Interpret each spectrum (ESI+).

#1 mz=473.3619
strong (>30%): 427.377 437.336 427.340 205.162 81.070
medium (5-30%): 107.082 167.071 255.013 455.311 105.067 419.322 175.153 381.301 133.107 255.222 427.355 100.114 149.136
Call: Precursor loses CH2O2 to 427.355. Elutes at 447 s.

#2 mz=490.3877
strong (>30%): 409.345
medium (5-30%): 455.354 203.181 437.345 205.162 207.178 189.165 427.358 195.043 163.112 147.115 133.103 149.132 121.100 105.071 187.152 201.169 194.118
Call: [M+NH4]+ of C30H48O4; a weak lead is Maslinic acid, CC1(C)CCC2(C(=O)O)CCC3(C)C(=CCC4C5(C)CC(O)C(O)C(C)(C)C5CCC43C)C2C1 or something close to it. Likely class: Prenol lipids. Elutes at 450 s.
Structure candidates for C30H48O4 [M+NH4]+, most likely first: Maslinic acid, CC1(C)CCC2(C(=O)O)CCC3(C)C(=CCC4C5(C)CC(O)C(O)C(C)(C)C5CCC43C)C2C1 (19%); Corosolic acid, CC1CCC2(C(=O)O)CCC3(C)C(=CCC4C5(C)CC(O)C(O)C(C)(C)C5CCC43C)C2C1C (15%); something else (66%)
Assigned peaks: m/z 455.354 C30H47O3+ (loss of H2O + NH3); m/z 437.345 C30H45O2+ (loss of 2 H2O + NH3); m/z 427.358 C29H47O2+ (loss of CH5NO2); m/z 409.345 C29H45O+ (loss of CH7NO3); m/z 203.181 C15H23+; m/z 194.118 C11H16NO2+; m/z 189.165 C14H21+; m/z 163.112 C11H15O+; m/z 149.132 C11H17+; m/z 133.103 C10H13+; m/z 121.100 C9H13+; m/z 105.071 C8H9+

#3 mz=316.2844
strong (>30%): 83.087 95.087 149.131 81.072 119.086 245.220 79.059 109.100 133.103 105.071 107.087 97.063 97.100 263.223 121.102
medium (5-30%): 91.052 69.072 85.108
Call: Ion formula probably C18H38NO3+. Elutes at 445 s.

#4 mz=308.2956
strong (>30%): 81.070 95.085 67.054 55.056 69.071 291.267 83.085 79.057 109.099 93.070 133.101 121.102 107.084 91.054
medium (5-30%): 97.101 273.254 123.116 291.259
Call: Ion C20H38NO+, likely [M+H]+ of C20H37NO; structure open. Elutes at 450 s.
Assigned peaks: m/z 291.267 C20H35O+ (loss of NH3); m/z 133.101 C10H13+ (loss of C10H25NO); m/z 123.116 C9H15+ (loss of C11H23NO); m/z 121.102 C9H13+ (loss of C11H25NO); m/z 97.101 C7H13+; m/z 95.085 C7H11+; m/z 93.070 C7H9+; m/z 91.054 C7H7+; m/z 83.085 C6H11+; m/z 81.070 C6H9+; m/z 69.071 C5H9+; m/z 67.054 C5H7+; m/z 55.056 C4H7+

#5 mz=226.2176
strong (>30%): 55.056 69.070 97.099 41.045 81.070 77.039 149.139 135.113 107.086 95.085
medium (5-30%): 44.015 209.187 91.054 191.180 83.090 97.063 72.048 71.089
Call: Ion C14H28NO+, likely [M+H]+ of C14H27NO; structure open. Elutes at 440 s.
Assigned peaks: m/z 191.180 C14H23+ (loss of H2O + NH3); m/z 107.086 C8H11+ (loss of C6H17NO); m/z 95.085 C7H11+ (loss of C7H17NO); m/z 91.054 C7H7+ (loss of C7H21NO); m/z 81.070 C6H9+ (loss of C8H19NO); m/z 77.039 C6H5+ (loss of C8H23NO); m/z 69.070 C5H9+ (loss of C9H19NO); m/z 55.056 C4H7+ (loss of C10H21NO); m/z 44.015 CH2NO+ (loss of C13H26)

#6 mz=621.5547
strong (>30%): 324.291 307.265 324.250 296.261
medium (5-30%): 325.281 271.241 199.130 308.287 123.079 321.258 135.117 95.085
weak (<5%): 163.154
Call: Ion formula probably C38H73N2O4+. Elutes at 450 s.
Assigned peaks: m/z 324.291 C20H38NO2+; m/z 321.258 C24H33+; m/z 307.265 C20H35O2+; m/z 296.261 C18H34NO2+; m/z 135.117 C10H15+; m/z 95.085 C7H11+

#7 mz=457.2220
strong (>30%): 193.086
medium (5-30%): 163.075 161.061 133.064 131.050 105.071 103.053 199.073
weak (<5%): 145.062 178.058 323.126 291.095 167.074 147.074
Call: Ion formula probably C26H33O7+. Elutes at 430 s.
Assigned peaks: m/z 193.086 C11H13O3+; m/z 163.075 C10H11O2+; m/z 161.061 C10H9O2+; m/z 133.064 C9H9O+; m/z 131.050 C9H7O+; m/z 105.071 C8H9+; m/z 103.053 C8H7+

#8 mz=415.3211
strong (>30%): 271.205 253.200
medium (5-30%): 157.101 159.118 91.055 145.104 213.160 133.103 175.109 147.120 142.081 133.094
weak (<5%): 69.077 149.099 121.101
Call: Composition C27H43O3+; not identified further. A better scan would help confirm this. Elutes at 444 s.
Assigned peaks: m/z 271.205 C19H27O+ (loss of C8H16O2); m/z 159.118 C12H15+; m/z 157.101 C12H13+; m/z 91.055 C7H7+

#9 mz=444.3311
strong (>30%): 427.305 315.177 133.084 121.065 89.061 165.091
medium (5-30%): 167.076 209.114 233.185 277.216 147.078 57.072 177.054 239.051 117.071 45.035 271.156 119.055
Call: Composition C24H46NO6+; not identified further. A better scan would help confirm this. Elutes at 437 s.

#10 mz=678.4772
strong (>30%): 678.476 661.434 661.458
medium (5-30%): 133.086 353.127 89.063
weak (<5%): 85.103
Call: Ion formula probably C35H68NO11+. A better scan would help confirm this. Elutes at 448 s.

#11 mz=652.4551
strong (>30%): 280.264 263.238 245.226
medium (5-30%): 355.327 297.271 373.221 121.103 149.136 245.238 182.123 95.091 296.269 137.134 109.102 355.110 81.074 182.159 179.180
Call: Fragments with one fitting formula: 137.134 C10H17+, 109.102 C8H13+. Formula candidates: C33H67NO9P+ (82% of fragment height). Elutes at 427 s.

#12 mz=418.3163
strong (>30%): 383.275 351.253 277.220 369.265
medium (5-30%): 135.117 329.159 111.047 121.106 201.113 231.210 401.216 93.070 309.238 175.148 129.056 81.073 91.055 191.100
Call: Ion formula probably C22H44NO6+. A better scan would help confirm this. Elutes at 447 s.

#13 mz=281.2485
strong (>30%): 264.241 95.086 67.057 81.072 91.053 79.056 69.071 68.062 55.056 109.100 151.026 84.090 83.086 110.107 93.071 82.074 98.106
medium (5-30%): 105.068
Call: Composition C18H33O2+; not identified further. Some main peaks are unassigned, so the spectrum may be mixed. Elutes at 439 s.

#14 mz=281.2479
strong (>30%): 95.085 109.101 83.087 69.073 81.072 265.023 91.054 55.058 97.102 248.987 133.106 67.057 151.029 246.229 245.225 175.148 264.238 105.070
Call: Composition C18H33O2+; not identified further. Some main peaks are unassigned, so the spectrum may be mixed. Elutes at 447 s.

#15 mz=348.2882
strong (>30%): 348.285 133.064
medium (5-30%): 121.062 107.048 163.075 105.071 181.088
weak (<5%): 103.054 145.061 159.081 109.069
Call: Ion formula probably C20H39NNaO2+. This ion alone may not settle the call. Elutes at 449 s.
Assigned peaks: m/z 348.285 precursor; m/z 121.062 C6H10NaO+; m/z 105.071 C8H9+; m/z 103.054 C8H7+

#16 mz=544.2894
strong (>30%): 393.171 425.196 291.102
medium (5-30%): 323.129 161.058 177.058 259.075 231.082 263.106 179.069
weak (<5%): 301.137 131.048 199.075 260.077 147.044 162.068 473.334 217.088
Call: Ion formula probably C30H42NO8+. This ion alone may not settle the call. Elutes at 432 s.
Assigned peaks: m/z 425.196 C25H29O6+ (loss of C5H13NO2); m/z 323.129 C20H19O4+; m/z 291.102 C19H15O3+; m/z 263.106 C18H15O2+; m/z 259.075 C18H11O2+; m/z 231.082 C17H11O+; m/z 179.069 C10H11O3+; m/z 161.058 C10H9O2+; m/z 131.048 C9H7O+

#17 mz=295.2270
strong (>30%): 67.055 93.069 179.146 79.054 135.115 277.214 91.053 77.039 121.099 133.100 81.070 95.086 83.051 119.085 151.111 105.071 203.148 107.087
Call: Ion C18H31O3+, likely [M+H]+ of C18H30O3; structure open. Elutes at 432 s.
Assigned peaks: m/z 151.111 C10H15O+ (loss of C8H16O2); m/z 133.100 C10H13+ (loss of C8H18O3); m/z 119.085 C9H11+ (loss of C9H20O3); m/z 107.087 C8H11+ (loss of C10H20O3); m/z 105.071 C8H9+ (loss of C10H22O3); m/z 95.086 C7H11+; m/z 93.069 C7H9+; m/z 91.053 C7H7+; m/z 81.070 C6H9+; m/z 79.054 C6H7+; m/z 77.039 C6H5+; m/z 67.055 C5H7+

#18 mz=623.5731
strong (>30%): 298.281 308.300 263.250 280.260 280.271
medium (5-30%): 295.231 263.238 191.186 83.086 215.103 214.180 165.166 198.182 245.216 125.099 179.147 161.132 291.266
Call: Fragments with one fitting formula: 83.086 C6H11+. Elutes at 442 s.

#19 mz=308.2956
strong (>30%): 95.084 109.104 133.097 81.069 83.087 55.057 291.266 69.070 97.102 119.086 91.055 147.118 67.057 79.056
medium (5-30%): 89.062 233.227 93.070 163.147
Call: Composition C20H38NO+; not identified further. A better scan would help confirm this. Elutes at 441 s.
Assigned peaks: m/z 291.266 C20H35O+ (loss of NH3); m/z 233.227 C17H29+ (loss of C3H9NO); m/z 163.147 C12H19+ (loss of C8H19NO); m/z 147.118 C11H15+ (loss of C9H23NO); m/z 119.086 C9H11+ (loss of C11H27NO); m/z 97.102 C7H13+; m/z 93.070 C7H9+; m/z 91.055 C7H7+; m/z 83.087 C6H11+; m/z 81.069 C6H9+; m/z 79.056 C6H7+; m/z 69.070 C5H9+

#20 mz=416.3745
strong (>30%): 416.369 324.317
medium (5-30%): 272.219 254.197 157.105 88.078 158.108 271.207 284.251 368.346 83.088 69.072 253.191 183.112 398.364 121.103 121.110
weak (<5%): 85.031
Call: Precursor loses H2O to 398.364. Fragments with one fitting formula: 121.103 C9H13+. Elutes at 448 s.

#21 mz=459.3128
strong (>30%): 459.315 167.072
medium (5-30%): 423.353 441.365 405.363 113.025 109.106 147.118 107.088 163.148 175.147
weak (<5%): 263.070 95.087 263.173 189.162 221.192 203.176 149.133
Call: Ion C28H43O5+, likely [M+H]+ of C28H42O5; structure open. A better scan would help confirm this. Elutes at 448 s.
Structure candidates for C28H42O5 [M+H]+, most likely first: C=C1CCC2C(C)(CC(O)C=C(C)C)C(O)CCC2(C)C1Cc1c(OC)oc(C)c(C)c1=O (7%); candelalide C, C=C1CCC2C3(C)CCC(C(C)(C)O)OC3CCC2(C)C1Cc1c(OC)oc(C)c(C)c1=O (5%); something else (88%)
Assigned peaks: m/z 459.315 precursor; m/z 221.192 C15H25O+; m/z 175.147 C13H19+; m/z 167.072 C9H11O3+; m/z 163.148 C12H19+; m/z 149.133 C11H17+; m/z 147.118 C11H15+; m/z 113.025 C5H5O3+

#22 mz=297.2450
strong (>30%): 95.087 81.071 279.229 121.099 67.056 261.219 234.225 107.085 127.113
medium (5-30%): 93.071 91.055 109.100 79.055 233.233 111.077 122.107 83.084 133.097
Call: A weak lead: FA 18:1;O2, C18H34O4, [M+H-H2O]+. Some main peaks are unassigned, so the spectrum may be mixed. Elutes at 449 s.

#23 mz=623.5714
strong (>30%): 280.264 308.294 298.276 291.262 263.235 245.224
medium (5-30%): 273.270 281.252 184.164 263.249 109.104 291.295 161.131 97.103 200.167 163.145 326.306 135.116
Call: Fragments with one fitting formula: 97.103 C7H13+. Elutes at 446 s.

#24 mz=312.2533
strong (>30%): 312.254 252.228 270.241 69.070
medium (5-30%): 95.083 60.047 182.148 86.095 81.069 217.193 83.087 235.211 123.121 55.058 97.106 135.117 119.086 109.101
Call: Composition C18H34NO3+; not identified further. A better scan would help confirm this. Elutes at 435 s.

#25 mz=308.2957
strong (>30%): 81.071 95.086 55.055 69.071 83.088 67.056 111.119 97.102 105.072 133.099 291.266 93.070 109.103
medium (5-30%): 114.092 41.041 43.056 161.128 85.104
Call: A weak lead: FA 20:2 amide, C20H37NO, [M+H]+. Elutes at 439 s.
Assigned peaks: m/z 291.266 C20H35O+ (loss of NH3); m/z 114.092 C6H12NO+ (loss of C14H26); m/z 109.103 C8H13+ (loss of C12H25NO); m/z 105.072 C8H9+; m/z 97.102 C7H13+; m/z 95.086 C7H11+; m/z 93.070 C7H9+; m/z 81.071 C6H9+; m/z 69.071 C5H9+; m/z 67.056 C5H7+; m/z 55.055 C4H7+

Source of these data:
Source given for the study: unidentified soil organisms
Acquired on: TripleTOF 5600
Material: soil
Method: positive mode, TripleTOF 5600
Data set: Nitrogen deposition soil samples
